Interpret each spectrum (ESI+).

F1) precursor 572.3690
s, > 33 %: m/z 104.107 [C5H14NO+] / 184.075
m, 8–33 %: m/z 569.299 / 572.374 [C30H55NO7P+ precursor]
w, ≤ 8 %: m/z 86.096 [C5H12N+] / 185.077 / 495.297 / 554.367 [C30H53NO6P+]
Interpretation: Tentatively the lipid LPC 22:4 (C30H54NO7P, [M+H]+). Confidence 0.51. RT = 6.7 min

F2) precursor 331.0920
s, > 33 %: m/z 226.088 [C14H12NO2+] / 254.082 [C15H12NO3+] / 270.077 [C15H12NO4+]
m, 8–33 %: m/z 198.092 [C13H12NO+] / 210.092 [C14H12NO+] / 236.071 [C15H10NO2+] / 242.083 [C14H12NO3+] / 253.076 / 256.097 [C15H14NO3+] / 268.099 / 271.081 / 331.093 [C16H15N2O6+ precursor]
w, ≤ 8 %: m/z 129.068 [C5H9N2O2+] / 208.077 [C14H10NO+] / 209.078 / 224.074 [C14H10NO2+] / 237.073 / 252.069 [C15H10NO3+] / 255.082 / 269.099 / 284.093
Interpretation: Likely COC(=O)c1c(C)nc(C)c(C(=O)O)c1-c1ccccc1[N+](=O)[O-] (C16H14N2O6, [M+H]+). Confidence 0.72. RT = 3.0 min.
Chance of each structure for C16H14N2O6 [M+H]+: COC(=O)c1c(C)nc(C)c(C(=O)O)c1-c1ccccc1[N+](=O)[O-] 0.72 | something else 0.28

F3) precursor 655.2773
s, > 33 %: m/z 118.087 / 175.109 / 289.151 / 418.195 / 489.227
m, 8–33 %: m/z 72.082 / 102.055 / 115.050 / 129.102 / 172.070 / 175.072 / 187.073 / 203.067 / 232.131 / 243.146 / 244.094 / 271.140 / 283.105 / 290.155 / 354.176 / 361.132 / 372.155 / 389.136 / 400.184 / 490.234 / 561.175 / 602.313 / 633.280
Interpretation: By mass alone: 118.087 C5H12NO2+, 115.050 C4H7N2O2+, 102.055 C4H8NO2+, 72.082 C4H10N+. RT = 3.5 min

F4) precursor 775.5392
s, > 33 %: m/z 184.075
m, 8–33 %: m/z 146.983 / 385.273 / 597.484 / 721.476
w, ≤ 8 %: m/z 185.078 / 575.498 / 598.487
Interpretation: Tentative composition C45H77NO7P+. The selected precursor is its M+1 isotope peak. Confidence 0.54. RT = 8.3 min

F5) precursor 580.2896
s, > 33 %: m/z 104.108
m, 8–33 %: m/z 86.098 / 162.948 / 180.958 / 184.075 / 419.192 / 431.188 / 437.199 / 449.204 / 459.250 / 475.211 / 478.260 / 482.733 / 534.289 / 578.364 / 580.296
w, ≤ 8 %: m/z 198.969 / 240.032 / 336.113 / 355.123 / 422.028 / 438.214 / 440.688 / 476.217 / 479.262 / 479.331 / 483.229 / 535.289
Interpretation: Precursor loses CH2O2 to 534.289. By mass alone: 104.108 C5H14NO+, 86.098 C5H12N+. RT = 6.5 min

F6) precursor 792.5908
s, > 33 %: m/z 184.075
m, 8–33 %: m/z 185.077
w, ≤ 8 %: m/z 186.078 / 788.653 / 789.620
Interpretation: Likely formula C46H82NO7P ([M+H]+, ion C46H83NO7P+). Likely class: Glycerophospholipids. Confidence 0.87. RT = 7.9 min

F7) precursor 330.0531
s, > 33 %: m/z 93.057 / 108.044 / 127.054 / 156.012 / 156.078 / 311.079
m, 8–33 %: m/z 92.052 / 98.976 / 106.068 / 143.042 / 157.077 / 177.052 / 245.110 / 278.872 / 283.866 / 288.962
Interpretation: Formula candidates: C15H12N3O4S+, score 0.43. RT = 3.9 min

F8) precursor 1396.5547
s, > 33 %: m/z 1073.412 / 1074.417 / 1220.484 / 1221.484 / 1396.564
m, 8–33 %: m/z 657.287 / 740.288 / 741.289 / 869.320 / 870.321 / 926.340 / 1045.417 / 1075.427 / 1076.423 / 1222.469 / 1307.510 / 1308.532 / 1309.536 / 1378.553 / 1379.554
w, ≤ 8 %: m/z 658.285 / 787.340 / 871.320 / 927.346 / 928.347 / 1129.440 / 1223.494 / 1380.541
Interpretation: Precursor loses NH3 to 1379.554, H2O to 1378.553. RT = 3.7 min

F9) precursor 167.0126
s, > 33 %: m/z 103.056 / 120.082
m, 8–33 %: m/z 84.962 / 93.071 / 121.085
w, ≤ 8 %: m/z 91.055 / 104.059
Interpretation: Unknown. RT = 0.5 min

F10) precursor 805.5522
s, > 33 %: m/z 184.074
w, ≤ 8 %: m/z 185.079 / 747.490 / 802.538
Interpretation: Probably PC 38:7, C46H78NO8P, as [M+H]+. The selected precursor is its M+1 isotope peak. Confidence 0.86. RT = 8.3 min

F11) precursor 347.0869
s, > 33 %: m/z 222.057 [C14H8NO2+]
m, 8–33 %: m/z 223.060 / 251.059 [C12H11O6+]
w, ≤ 8 %: m/z 194.061 [C13H8NO+] / 195.070
Interpretation: [M+H]+ of C16H14N2O7; a weak lead is COC(=O)c1c(C)nc(CO)c(C(=O)O)c1-c1ccccc1[N+](=O)[O-] or something close to it. Likely class: Benzene and substituted derivatives. Confidence 0.52. RT = 3.3 min.
Chance of each structure for C16H14N2O7 [M+H]+: COC(=O)c1c(C)nc(CO)c(C(=O)O)c1-c1ccccc1[N+](=O)[O-] 0.35 | COC(=O)c1c(C)nc(CO)c(C(=O)O)c1-c1cccc([N+](=O)[O-])c1 (in silico) 0.04 | something else 0.61

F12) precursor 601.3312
s, > 33 %: m/z 341.306 [C21H41O3+]
m, 8–33 %: m/z 155.012 [C3H8O5P+] / 342.309
w, ≤ 8 %: m/z 71.086 [C5H11+] / 98.984 [H4O4P+] / 173.026 / 261.041 / 396.220 / 401.267 [C18H42O7P+]
Interpretation: Probably LPI 18:0, C27H53O12P, as [M+H]+. Confidence 0.80. RT = 6.9 min

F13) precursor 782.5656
s, > 33 %: m/z 184.076
m, 8–33 %: m/z 104.108 [C5H14NO+] / 146.982 / 496.342 [C24H51NO7P+] / 518.326 [C26H49NO7P+] / 597.487 [C32H70O7P+] / 721.477 / 780.548 / 782.564
w, ≤ 8 %: m/z 105.112 / 185.078 / 271.182 / 459.246 / 478.326 / 519.326 / 567.165 / 635.148 / 636.152
Interpretation: Tentatively the lipid PC 36:4 (C44H80NO8P, [M+H]+). Confidence 0.56. RT = 6.4 min

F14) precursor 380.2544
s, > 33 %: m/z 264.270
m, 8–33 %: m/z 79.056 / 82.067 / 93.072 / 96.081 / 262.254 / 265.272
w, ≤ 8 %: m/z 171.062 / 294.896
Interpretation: Probably SPBP 18:1;O2, C18H38NO5P, as [M+H]+. Some main peaks are unassigned, so the spectrum may be mixed. RT = 5.8 min

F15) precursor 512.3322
s, > 33 %: m/z 184.075
m, 8–33 %: m/z 104.108 [C5H14NO+] / 512.337 [C24H51NO8P+ precursor]
w, ≤ 8 %: m/z 188.923 / 280.959 / 311.256 / 495.341
Interpretation: Tentatively the lipid LPC 16:0;O (C24H50NO8P, [M+H]+). Confidence 0.98. RT = 5.0 min

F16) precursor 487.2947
s, > 33 %: m/z 263.048 [C13H12O4P+] / 319.109 [C17H20O4P+] / 375.173 [C21H28O4P+]
m, 8–33 %: m/z 80.950 / 86.097 / 128.956 / 319.197 / 337.205 / 376.178 / 431.238 [C25H36O4P+] / 478.333 / 485.321
w, ≤ 8 %: m/z 82.945 / 89.060 / 95.087 [C7H11+] / 97.066 [C6H9O+] / 99.988 / 162.947 / 163.019 / 264.053 / 288.926 / 313.205 / 320.119 / 415.120 / 487.288
Interpretation: Tentative composition C29H44O4P+. The call may need more than this one scan. Confidence 0.59. RT = 7.5 min.
Chance of each structure for C29H43O4P [M+H]+: CC(C)(C)c1cc2c(c(C(C)(C)C)c1)OP(=O)(O)Oc1c(cc(C(C)(C)C)cc1C(C)(C)C)C2 0.24 | CC(C)(C)c1ccc2c(C(C)(C)C)c1Cc1c(C(C)(C)C)ccc(c1C(C)(C)C)OP(=O)(O)O2 0.03 | something else 0.73

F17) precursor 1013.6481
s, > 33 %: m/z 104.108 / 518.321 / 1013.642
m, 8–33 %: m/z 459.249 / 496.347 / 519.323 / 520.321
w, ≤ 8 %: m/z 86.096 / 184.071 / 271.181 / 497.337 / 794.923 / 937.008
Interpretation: Ion formula C48H100N2NaO14P2+; adduct and structure open. RT = 6.5 min

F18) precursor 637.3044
s, > 33 %: m/z 525.177 / 581.242
m, 8–33 %: m/z 184.072 / 337.022 / 393.087 / 526.181 / 582.245 / 635.479 / 637.297
w, ≤ 8 %: m/z 133.087 / 181.087 / 189.163 / 339.288 / 394.085 / 445.255 / 581.192 / 635.404
Interpretation: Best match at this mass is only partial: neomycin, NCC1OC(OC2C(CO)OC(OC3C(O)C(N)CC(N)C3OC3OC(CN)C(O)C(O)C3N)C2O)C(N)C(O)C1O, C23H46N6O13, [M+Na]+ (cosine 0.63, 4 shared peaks). RT = 8.3 min

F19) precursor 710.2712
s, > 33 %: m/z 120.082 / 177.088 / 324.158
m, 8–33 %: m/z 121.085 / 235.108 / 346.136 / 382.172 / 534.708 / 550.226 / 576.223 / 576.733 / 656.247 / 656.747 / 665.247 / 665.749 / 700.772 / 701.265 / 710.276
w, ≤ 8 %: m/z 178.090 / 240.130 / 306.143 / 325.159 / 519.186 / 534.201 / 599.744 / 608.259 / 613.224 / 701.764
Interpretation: Precursor loses 3 H2O to 656.247. By mass alone: 120.082 C8H10N+. RT = 3.7 min

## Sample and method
Species: Homo sapiens
Instrument: maXis
This injection: clinical group: inflammatory bowel disease; material: blood serum
Title: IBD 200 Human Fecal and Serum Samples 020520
